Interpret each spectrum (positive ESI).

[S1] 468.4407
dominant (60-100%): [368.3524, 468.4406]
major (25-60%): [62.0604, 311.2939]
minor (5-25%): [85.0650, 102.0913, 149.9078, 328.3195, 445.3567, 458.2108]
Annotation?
Likely CCCCCCCCCCCCCCCCCC(=O)OCCN1C(C)(C)CC(O)CC1(C)C or a close isomer (C29H57NO3, [M+H]+). Likely class: Fatty Acyls. It comes off at 488 s.
Peak formulas, by exact mass: 62.0604 C2H8NO+; 85.0650 C5H9O+; 102.0913 C5H12NO+; 311.2939 C20H39O2+; 368.3524 C23H46NO2+; 468.4406 C29H58NO3+ precursor
Ranked candidates for C29H57NO3 [M+H]+: 0.70 CCCCCCCCCCCCCCCCCC(=O)OCCN1C(C)(C)CC(O)CC1(C)C; 0.30 something else

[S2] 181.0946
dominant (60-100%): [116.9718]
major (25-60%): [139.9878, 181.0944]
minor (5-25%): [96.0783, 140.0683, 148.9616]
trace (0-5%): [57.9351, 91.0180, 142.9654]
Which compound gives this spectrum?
Best ion formula, uncertain: C7H14N2NaO2+. Much of the strong signal is not assigned to this ion. It comes off at 467 s.

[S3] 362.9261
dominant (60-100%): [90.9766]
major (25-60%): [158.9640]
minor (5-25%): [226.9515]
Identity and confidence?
Reads as salt cluster ion (C5H5O10Na6+). It comes off at 531 s.

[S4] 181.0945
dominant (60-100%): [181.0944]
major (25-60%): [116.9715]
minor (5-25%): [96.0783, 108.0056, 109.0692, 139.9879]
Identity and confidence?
Best ion formula, uncertain: C7H14N2NaO2+. It comes off at 578 s.

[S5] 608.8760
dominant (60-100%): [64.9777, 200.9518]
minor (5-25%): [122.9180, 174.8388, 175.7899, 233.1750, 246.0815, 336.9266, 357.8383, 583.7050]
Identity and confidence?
Likely inorganic or metal-containing ion. It comes off at 507 s.

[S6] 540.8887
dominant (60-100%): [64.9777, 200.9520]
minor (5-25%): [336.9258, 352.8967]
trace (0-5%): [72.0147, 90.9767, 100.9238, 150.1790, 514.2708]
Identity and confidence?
Likely inorganic or metal-containing ion. It comes off at 499 s.

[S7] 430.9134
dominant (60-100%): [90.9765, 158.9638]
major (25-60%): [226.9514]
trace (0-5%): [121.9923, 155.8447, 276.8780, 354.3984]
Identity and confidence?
Reads as salt cluster ion (C6H6O12Na7+). It comes off at 471 s.

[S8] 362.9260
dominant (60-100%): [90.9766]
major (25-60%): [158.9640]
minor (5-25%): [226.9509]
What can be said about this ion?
Reads as salt cluster ion (C5H5O10Na6+). It comes off at 487 s.

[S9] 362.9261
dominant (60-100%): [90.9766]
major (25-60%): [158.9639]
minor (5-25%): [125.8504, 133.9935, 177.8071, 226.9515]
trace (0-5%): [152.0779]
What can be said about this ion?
Reads as salt cluster ion (C5H5O10Na6+). It comes off at 417 s.

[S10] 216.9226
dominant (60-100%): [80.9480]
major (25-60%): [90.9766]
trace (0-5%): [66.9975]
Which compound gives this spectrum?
Reads as salt cluster ion (C2O2ClF3Na3+). This scan alone may not settle the call. It comes off at 478 s.

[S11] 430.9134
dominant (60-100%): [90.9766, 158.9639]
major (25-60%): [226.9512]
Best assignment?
Reads as salt cluster ion (C6H6O12Na7+). It comes off at 538 s.

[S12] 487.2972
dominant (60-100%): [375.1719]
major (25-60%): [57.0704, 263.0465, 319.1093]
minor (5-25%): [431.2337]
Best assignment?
Tentatively CC(C)(C)c1cc2c(c(C(C)(C)C)c1)OP(=O)(O)Oc1c(cc(C(C)(C)C)cc1C(C)(C)C)C2 (C29H43O4P, [M+H]+). Likely class: Organic phosphoric acids and derivatives. It comes off at 439 s.
Peak formulas, by exact mass: 57.0704 C4H9+; 263.0465 C13H12O4P+; 319.1093 C17H20O4P+; 375.1719 C21H28O4P+; 431.2337 C25H36O4P+ (loss of C4H8)
Ranked candidates for C29H43O4P [M+H]+: 0.53 CC(C)(C)c1cc2c(c(C(C)(C)C)c1)OP(=O)(O)Oc1c(cc(C(C)(C)C)cc1C(C)(C)C)C2; 0.04 CC(C)(C)c1ccc2c(C(C)(C)C)c1Cc1c(C(C)(C)C)ccc(c1C(C)(C)C)OP(=O)(O)O2; 0.04 COP1(=O)Oc2c(cc(C(C)(C)C)cc2C(C)(C)C)-c2cc(C(C)(C)C)cc(C(C)(C)C)c2O1; 0.04 CC(C)(C)c1cc2c(c(C(C)(C)C)c1)Cc1c(cc(C(C)(C)C)cc1C(C)(C)C)OP(=O)(O)O2; 0.35 something else

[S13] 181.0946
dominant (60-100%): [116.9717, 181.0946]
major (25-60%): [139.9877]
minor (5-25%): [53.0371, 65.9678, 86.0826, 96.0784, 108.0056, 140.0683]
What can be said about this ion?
Best ion formula, uncertain: C7H14N2NaO2+. It comes off at 512 s.

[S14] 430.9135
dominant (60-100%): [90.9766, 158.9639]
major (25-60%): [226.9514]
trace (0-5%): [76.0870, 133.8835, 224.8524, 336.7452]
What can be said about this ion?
Reads as salt cluster ion (C6H6O12Na7+). It comes off at 560 s.

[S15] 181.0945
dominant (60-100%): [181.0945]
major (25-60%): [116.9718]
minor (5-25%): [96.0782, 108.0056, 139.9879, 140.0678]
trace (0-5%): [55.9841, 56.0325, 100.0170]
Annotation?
Best ion formula, uncertain: C7H14N2NaO2+. It comes off at 534 s.

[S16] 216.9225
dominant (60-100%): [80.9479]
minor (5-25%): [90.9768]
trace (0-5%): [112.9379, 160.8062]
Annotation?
Likely inorganic or metal-containing ion. It comes off at 501 s.

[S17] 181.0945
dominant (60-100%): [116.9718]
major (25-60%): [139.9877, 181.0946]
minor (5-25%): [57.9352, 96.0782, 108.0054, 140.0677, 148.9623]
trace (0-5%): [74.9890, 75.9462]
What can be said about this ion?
Best ion formula, uncertain: C7H14N2NaO2+. Much of the strong signal is not assigned to this ion. It comes off at 489 s.

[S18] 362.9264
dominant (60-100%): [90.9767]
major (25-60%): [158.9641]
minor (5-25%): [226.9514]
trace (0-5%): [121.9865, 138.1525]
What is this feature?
Reads as salt cluster ion (C5H5O10Na6+). It comes off at 465 s.

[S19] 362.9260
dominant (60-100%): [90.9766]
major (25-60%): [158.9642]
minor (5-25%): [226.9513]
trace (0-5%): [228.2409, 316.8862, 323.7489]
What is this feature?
Reads as salt cluster ion (C5H5O10Na6+). It comes off at 576 s.

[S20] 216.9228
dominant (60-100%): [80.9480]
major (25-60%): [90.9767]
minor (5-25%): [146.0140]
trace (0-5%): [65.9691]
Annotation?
Likely inorganic or metal-containing ion. It comes off at 454 s.

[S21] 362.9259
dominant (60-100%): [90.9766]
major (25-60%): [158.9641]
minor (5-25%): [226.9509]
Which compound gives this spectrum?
Reads as salt cluster ion (C5H5O10Na6+). It comes off at 554 s.

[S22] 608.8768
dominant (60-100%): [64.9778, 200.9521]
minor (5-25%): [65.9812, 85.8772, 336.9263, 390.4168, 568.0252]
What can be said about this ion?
Likely inorganic or metal-containing ion. It comes off at 463 s.

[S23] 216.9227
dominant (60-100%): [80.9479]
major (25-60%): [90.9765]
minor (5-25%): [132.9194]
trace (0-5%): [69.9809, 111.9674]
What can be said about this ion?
Likely inorganic or metal-containing ion. It comes off at 524 s.

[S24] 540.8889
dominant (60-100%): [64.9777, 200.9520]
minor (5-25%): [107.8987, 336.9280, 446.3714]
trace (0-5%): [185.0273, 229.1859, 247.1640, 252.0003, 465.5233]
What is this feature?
Likely inorganic or metal-containing ion. It comes off at 521 s.

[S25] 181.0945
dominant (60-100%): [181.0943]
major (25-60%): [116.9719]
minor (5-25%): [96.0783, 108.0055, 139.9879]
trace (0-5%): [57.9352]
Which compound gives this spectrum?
Best ion formula, uncertain: C7H14N2NaO2+. It comes off at 556 s.

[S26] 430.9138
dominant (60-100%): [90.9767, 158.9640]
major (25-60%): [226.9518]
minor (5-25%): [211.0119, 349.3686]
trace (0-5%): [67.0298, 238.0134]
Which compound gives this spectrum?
Reads as salt cluster ion (C6H6O12Na7+). It comes off at 427 s.

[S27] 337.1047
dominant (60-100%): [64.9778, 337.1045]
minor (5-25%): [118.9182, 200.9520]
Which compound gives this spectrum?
Best ion formula, uncertain: C18H18NaO5+. This scan alone may not settle the call. It comes off at 428 s.

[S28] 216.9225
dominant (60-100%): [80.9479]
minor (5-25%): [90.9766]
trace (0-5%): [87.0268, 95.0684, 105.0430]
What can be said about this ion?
Likely inorganic or metal-containing ion. It comes off at 546 s.

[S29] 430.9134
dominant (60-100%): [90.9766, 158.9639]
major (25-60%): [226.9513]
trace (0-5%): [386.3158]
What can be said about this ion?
Reads as salt cluster ion (C6H6O12Na7+). It comes off at 494 s.

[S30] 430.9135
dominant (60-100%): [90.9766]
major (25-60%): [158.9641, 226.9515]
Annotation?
Reads as salt cluster ion (C6H6O12Na7+). It comes off at 516 s.

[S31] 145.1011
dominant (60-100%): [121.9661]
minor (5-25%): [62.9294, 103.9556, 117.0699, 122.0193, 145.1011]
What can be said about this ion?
Composition C11H13+; not identified further. This scan alone may not settle the call. Much of the strong signal is not assigned to this ion. It comes off at 443 s.

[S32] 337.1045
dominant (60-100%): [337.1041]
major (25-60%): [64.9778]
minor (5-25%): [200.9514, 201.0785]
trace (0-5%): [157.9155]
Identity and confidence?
Best ion formula, uncertain: C18H18NaO5+. This scan alone may not settle the call. It comes off at 405 s.

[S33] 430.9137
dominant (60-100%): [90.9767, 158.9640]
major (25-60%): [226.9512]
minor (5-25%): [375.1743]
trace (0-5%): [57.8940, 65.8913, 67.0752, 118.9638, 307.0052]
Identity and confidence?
Reads as salt cluster ion (C6H6O12Na7+). It comes off at 449 s.

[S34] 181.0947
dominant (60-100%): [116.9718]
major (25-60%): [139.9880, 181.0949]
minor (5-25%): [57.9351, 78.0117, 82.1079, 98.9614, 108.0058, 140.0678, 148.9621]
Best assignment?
Best ion formula, uncertain: C7H14N2NaO2+. Much of the strong signal is not assigned to this ion. It comes off at 445 s.

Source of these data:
Acquired on: Q Exactive
Method: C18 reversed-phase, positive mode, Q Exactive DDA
Run type: blank
Dataset: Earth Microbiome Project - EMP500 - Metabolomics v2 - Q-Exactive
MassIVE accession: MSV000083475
